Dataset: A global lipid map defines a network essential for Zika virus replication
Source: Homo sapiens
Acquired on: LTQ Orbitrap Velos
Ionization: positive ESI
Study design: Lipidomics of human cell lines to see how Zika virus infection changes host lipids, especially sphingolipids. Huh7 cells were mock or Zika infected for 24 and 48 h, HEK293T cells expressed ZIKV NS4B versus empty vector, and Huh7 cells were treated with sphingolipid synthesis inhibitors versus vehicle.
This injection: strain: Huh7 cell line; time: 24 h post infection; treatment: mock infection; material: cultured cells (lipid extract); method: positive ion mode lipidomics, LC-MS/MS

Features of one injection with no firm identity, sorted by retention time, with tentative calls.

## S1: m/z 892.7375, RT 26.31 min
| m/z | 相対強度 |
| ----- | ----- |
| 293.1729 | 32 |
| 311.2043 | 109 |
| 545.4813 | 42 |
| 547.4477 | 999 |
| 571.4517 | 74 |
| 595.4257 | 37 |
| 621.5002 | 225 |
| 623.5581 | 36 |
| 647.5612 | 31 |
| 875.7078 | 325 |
Tentative composition C57H98NO6+.

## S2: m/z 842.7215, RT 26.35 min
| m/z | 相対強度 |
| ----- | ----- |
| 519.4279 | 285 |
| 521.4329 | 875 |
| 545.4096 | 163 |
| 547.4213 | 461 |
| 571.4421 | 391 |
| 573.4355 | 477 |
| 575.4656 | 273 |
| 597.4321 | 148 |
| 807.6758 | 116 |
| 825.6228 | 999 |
Tentative composition C53H96NO6+. Much of the strong signal is not assigned to this ion.

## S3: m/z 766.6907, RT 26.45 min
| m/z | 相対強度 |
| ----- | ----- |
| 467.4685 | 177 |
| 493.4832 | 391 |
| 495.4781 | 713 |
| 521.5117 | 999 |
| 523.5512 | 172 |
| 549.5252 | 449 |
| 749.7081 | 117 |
The ion is C47H92NO6+. Likely class: Glycerolipids. A better scan would help confirm this.
Peaks: 549.5252 C36H69O3+ | 495.4781 C32H63O3+

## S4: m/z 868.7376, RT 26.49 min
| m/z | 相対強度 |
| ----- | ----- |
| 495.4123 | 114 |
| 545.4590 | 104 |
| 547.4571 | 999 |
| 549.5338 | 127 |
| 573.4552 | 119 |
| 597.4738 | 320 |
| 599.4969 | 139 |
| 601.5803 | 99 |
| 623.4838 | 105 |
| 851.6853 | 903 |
The ion is C55H98NO6+.

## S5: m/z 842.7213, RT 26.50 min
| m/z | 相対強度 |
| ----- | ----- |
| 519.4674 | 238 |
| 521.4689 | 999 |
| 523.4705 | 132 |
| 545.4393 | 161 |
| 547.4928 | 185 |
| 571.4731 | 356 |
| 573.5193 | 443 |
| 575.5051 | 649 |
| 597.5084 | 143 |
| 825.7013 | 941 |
The ion is C53H96NO6+.

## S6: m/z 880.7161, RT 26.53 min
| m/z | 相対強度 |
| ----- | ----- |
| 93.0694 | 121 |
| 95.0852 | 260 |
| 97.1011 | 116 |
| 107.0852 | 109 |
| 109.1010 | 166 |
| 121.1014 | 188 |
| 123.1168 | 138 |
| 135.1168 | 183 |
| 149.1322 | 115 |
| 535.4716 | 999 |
By mass alone: 149.1322 C11H17+, 135.1168 C10H15+, 123.1168 C9H15+, 121.1014 C9H13+, 109.1010 C8H13+, 107.0852 C8H11+, 97.1011 C7H13+, 95.0852 C7H11+, 93.0694 C7H9+.

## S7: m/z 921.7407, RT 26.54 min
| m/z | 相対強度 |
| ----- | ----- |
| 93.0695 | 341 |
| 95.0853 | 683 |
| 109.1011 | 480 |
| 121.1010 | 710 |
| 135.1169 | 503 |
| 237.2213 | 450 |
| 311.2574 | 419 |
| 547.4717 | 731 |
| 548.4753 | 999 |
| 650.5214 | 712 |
By mass alone: 135.1169 C10H15+, 121.1010 C9H13+, 109.1011 C8H13+, 95.0853 C7H11+, 93.0695 C7H9+.

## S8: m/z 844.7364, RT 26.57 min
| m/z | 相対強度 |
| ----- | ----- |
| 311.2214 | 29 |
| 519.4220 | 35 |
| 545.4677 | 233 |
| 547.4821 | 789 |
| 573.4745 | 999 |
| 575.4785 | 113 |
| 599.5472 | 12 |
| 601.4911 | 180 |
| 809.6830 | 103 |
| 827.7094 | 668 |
The ion is C53H98NO6+. A better scan would help confirm this.
Peaks: 827.7094 C53H95O6+ loss of NH3 | 573.4745 C36H63NO4+•

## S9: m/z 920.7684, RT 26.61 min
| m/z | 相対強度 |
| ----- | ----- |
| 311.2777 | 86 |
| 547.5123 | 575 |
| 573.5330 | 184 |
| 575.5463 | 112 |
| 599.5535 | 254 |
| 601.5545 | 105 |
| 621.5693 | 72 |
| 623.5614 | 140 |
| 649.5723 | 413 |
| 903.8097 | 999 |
Tentative composition C59H102NO6+.

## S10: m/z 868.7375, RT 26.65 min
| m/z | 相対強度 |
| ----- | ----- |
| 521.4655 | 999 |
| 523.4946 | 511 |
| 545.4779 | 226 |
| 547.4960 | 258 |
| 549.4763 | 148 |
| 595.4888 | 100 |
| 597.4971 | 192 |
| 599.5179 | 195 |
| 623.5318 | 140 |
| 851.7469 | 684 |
Tentative composition C55H98NO6+.

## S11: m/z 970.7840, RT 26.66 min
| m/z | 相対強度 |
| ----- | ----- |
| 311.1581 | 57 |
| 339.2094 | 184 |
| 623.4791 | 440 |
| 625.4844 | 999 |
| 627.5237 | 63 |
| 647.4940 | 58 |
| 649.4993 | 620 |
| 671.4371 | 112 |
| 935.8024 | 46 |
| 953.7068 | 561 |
The ion is C63H104NO6+.

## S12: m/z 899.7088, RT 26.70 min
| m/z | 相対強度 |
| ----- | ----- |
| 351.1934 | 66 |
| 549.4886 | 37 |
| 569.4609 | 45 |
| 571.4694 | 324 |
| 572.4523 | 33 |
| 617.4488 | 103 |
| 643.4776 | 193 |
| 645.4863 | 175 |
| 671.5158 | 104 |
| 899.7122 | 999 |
Tentative composition C57H96NaO6+.
Peaks: 899.7122 precursor | 571.4694 C35H64NaO4+ | 549.4886 C35H65O4+ | 351.1934 C21H28NaO3+

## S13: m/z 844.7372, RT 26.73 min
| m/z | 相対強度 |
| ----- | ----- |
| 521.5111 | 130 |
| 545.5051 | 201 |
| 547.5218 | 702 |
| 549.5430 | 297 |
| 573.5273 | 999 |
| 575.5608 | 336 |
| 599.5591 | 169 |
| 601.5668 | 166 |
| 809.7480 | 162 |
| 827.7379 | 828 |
Tentative composition C53H98NO6+.

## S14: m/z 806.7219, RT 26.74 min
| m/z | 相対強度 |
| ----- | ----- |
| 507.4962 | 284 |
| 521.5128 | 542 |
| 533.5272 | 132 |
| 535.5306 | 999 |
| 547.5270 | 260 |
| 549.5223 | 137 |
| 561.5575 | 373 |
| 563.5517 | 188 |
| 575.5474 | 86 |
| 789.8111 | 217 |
Tentative composition C50H96NO6+. A better scan would help confirm this.

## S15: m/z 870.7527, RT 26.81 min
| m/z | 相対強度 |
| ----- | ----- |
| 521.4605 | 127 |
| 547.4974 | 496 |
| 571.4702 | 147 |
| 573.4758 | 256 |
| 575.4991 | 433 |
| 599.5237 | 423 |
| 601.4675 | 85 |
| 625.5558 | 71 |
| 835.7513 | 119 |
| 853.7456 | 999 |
Tentative composition C55H100NO6+.
